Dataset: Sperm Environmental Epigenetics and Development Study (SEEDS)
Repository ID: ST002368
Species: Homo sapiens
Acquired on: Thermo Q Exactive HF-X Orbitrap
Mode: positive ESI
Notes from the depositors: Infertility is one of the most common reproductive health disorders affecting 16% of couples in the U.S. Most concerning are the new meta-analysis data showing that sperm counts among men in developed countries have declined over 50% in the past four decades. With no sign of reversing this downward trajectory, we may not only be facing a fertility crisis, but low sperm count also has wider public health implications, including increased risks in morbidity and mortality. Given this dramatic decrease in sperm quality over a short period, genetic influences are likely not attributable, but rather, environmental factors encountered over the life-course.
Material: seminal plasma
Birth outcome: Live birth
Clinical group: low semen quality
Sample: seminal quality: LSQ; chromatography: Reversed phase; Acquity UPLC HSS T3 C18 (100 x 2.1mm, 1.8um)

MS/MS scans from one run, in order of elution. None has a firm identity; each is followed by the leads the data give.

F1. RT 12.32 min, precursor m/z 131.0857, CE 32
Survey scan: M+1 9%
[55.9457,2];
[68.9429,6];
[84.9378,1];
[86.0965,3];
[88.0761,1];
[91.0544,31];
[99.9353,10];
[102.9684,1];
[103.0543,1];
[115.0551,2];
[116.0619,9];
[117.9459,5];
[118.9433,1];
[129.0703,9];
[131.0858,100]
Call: By mass alone: 129.0703 C10H9+, 91.0544 C7H7+. Commonly read as 91.0544 (benzyl or tropylium), though other structures fit. No confident formula. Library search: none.

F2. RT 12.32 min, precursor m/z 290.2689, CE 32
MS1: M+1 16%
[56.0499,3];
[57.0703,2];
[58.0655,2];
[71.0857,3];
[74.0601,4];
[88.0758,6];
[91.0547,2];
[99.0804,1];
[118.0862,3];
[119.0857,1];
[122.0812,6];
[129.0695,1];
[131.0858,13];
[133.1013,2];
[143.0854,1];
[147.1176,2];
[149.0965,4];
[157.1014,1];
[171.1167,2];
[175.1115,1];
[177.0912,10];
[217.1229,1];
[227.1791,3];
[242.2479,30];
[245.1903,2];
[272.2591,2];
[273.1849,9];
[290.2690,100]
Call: Likely formula C16H35NO3 ([M+H]+, ion C16H36NO3+).
Ranked candidates for C16H35NO3 [M+H]+: N,N-bis(2-hydroxyethyl)dodecan-1-amine oxide, CCCCCCCCCCCC[N+]([O-])(CCO)CCO, p=45%; not listed, p=55%
Assigned peaks: 290.2690 C16H36NO3+ (precursor); 272.2591 C16H34NO2+ loss of H2O; 242.2479 C15H32NO+ loss of CH4O2; 147.1176 C11H15+; 133.1013 C10H13+; 122.0812 C4H12NO3+; 118.0862 C5H12NO2+; 99.0804 C6H11O+; 91.0547 C7H7+; 88.0758 C4H10NO+; 74.0601 C3H8NO+; 71.0857 C5H11+; 58.0655 C3H8N+; 57.0703 C4H9+; 56.0499 C3H6N+

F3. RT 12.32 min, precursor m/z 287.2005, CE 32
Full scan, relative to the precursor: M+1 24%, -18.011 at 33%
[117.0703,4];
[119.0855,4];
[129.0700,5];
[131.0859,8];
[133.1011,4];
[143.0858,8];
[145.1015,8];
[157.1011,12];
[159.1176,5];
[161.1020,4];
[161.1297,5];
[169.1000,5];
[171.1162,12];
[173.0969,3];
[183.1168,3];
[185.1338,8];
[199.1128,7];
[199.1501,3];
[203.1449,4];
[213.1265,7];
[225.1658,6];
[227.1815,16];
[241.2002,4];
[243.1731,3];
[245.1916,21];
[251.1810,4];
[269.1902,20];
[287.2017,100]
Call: The ion is C19H27O2+.
Assigned peaks: 287.2017 C19H27O2+ (precursor); 269.1902 C19H25O+ loss of H2O; 199.1128 C14H15O+ loss of C5H12O; 183.1168 C14H15+; 173.0969 C12H13O+; 171.1162 C13H15+; 159.1176 C12H15+; 157.1011 C12H13+; 145.1015 C11H13+; 143.0858 C11H11+; 133.1011 C10H13+; 131.0859 C10H11+; 129.0700 C10H9+; 119.0855 C9H11+; 117.0703 C9H9+

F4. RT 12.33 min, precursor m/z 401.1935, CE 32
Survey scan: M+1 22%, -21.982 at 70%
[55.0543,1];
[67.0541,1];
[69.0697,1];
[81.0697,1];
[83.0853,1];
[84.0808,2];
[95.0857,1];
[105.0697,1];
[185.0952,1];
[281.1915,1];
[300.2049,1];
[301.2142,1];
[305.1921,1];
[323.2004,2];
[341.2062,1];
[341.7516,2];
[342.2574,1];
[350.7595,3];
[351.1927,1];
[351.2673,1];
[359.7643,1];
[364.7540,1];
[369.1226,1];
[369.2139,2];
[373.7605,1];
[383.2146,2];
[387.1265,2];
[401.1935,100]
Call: By mass alone: 105.0697 C8H9+, 95.0857 C7H11+, 84.0808 C5H10N+, 83.0853 C6H11+, 81.0697 C6H9+, 69.0697 C5H9+, 67.0541 C5H7+, 55.0543 C4H7+. Commonly read as 84.0808 (lysine or pipecolate immonium), though other structures fit. No confident formula. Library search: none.

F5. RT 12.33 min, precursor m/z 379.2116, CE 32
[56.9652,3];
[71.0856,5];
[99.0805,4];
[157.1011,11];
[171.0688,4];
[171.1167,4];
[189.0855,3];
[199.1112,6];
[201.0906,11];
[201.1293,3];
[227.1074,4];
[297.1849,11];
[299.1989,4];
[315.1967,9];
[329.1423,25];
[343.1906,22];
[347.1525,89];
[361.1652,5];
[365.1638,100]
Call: Ion formula probably C21H31O6+. The call may need more than this one scan. Some main peaks are unassigned, so the spectrum may be mixed. The spectrum may be mixed.

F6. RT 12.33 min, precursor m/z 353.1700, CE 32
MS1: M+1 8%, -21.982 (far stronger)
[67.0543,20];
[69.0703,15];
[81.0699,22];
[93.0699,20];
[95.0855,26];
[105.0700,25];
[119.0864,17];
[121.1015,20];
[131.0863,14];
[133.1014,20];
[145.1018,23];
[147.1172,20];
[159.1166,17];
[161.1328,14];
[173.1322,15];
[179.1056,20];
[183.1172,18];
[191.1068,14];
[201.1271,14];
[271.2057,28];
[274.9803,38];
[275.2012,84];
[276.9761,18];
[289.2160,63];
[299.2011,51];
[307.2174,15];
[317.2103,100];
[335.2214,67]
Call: By mass alone: 161.1328 C12H17+, 159.1166 C12H15+, 147.1172 C11H15+, 145.1018 C11H13+, 133.1014 C10H13+, 121.1015 C9H13+, 105.0700 C8H9+, 95.0855 C7H11+, 93.0699 C7H9+, 81.0699 C6H9+, 69.0703 C5H9+, 67.0543 C5H7+. No confident formula. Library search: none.

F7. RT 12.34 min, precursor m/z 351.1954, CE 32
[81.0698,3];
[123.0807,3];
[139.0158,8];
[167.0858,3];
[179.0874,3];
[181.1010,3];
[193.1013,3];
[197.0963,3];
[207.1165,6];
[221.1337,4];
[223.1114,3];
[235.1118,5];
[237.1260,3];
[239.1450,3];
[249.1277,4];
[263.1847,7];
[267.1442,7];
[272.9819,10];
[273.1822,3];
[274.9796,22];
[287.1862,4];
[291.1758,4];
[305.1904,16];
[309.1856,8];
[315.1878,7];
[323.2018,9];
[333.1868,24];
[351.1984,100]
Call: Neutral losses: CO to 323.2018, C2H2O to 309.1856, CH2O2 to 305.1904. By mass alone: 123.0807 C8H11O+, 81.0698 C6H9+. No confident formula. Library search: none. The spectrum may be mixed.

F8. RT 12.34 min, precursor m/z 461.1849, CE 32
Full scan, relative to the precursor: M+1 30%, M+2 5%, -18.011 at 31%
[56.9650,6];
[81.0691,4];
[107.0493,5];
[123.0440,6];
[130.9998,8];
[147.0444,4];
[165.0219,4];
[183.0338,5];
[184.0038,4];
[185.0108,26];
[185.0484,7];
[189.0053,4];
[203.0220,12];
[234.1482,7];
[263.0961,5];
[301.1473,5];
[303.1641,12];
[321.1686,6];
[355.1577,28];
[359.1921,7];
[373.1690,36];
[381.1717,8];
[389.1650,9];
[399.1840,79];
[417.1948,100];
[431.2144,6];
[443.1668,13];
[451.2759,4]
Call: Neutral losses: CO2 to 417.1948. Ranked ion formulas (unconfirmed): C22H29N4O5S+, score 0.51. The first would be C22H28N4O5S as [M+H]+. Under C22H29N4O5S+: main product ions: 417.1948 C21H29N4O3S+, 399.1840 C21H27N4O2S+, 389.1650 C19H25N4O3S+, 373.1690 C19H25N4O2S+, 355.1577 C18H27O5S+, 303.1641 C16H23N4S+, 301.1473 C15H25O4S+, 263.0961 C12H15N4OS+, 183.0338 C6H7N4OS+, 165.0219 C5H9O4S+, 123.0440 C7H7O2+, 107.0493 C7H7O+. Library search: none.
